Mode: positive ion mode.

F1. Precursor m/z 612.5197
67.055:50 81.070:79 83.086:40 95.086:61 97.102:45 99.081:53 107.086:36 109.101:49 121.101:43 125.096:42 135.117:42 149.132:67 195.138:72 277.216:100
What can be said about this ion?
Small ions: 149.132 C11H17+, 125.096 C8H13O+, 109.101 C8H13+, 107.086 C8H11+, 99.081 C6H11O+, 97.102 C7H13+, 95.086 C7H11+, 83.086 C6H11+, 81.070 C6H9+. No confident formula. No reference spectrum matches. RT = 9.0 min

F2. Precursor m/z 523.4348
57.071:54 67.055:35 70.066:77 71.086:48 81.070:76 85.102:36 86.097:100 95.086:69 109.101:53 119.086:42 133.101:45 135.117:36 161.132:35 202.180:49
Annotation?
Small ions: 161.132 C12H17+, 133.101 C10H13+, 119.086 C9H11+, 109.101 C8H13+, 95.086 C7H11+, 86.097 C5H12N+, 85.102 C6H13+, 81.070 C6H9+. Commonly read as 86.097 (leucine or isoleucine immonium), though other structures fit. No confident formula. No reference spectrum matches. RT = 9.0 min

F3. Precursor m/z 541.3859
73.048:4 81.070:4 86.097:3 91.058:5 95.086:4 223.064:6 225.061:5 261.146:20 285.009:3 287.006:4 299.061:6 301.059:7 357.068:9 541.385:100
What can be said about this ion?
Small ions: 95.086 C7H11+, 81.070 C6H9+. No confident formula. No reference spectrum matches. RT = 9.1 min

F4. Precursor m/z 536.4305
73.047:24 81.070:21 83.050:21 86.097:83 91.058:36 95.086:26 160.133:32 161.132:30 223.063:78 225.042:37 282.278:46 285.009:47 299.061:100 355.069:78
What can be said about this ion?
Small ions: 161.132 C12H17+, 95.086 C7H11+, 86.097 C5H12N+, 83.050 C5H7O+, 81.070 C6H9+. Commonly read as 86.097 (leucine or isoleucine immonium), though other structures fit. No confident formula. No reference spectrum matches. RT = 9.1 min

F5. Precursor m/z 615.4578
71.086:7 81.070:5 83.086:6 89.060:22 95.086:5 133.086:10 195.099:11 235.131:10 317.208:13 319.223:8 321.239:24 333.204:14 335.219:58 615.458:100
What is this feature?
Tentatively the lipid FA 36:4;O4 (C36H64O6, [M+Na]+). (p = 0.73). RT = 9.1 min.
Annotated peaks: 71.086 C5H11+ | 81.070 C6H9+ | 83.086 C6H11+ | 95.086 C7H11+ | 195.099 C9H16NaO3+ | 235.131 C12H20NaO3+ | 317.208 C18H30NaO3+ | 333.204 C18H30NaO4+ | 335.219 C18H32NaO4+ | 615.458 C36H64NaO6+ precursor

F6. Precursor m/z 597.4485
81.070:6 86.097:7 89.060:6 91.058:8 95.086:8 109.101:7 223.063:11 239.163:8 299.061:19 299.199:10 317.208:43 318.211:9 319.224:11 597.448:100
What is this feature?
Small ions: 109.101 C8H13+, 95.086 C7H11+, 89.060 C4H9O2+, 86.097 C5H12N+, 81.070 C6H9+. Commonly read as 86.097 (leucine or isoleucine immonium), though other structures fit. No confident formula. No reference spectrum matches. RT = 9.1 min

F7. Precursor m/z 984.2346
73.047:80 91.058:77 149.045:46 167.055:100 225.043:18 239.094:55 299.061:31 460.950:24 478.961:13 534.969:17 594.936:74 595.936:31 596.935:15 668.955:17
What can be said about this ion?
Reads as siloxane background ion. (p = 0.95). RT = 9.2 min

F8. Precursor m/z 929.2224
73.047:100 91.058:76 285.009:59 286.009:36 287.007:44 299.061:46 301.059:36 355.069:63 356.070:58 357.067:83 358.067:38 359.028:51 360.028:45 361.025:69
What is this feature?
No confident formula. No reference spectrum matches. RT = 9.2 min

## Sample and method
Organisms in the study include: Alternaria sp. CIGOM4, Penicillium echinulatum CONTIG4, Biatriospora sp. CIGOM2, Penicillium sp. CIGOM10
Mass spectrometer: Q Exactive Plus
Sample: material: fungal solid rice culture extract; extract: methanol-chloroform 1:1, defatted with hexane
Title: SELECTED DEEP SEA SEDIMENT FUNGI CIGOM 20211012
Tags: marine fungi, deep-sea sediments, metabolomics
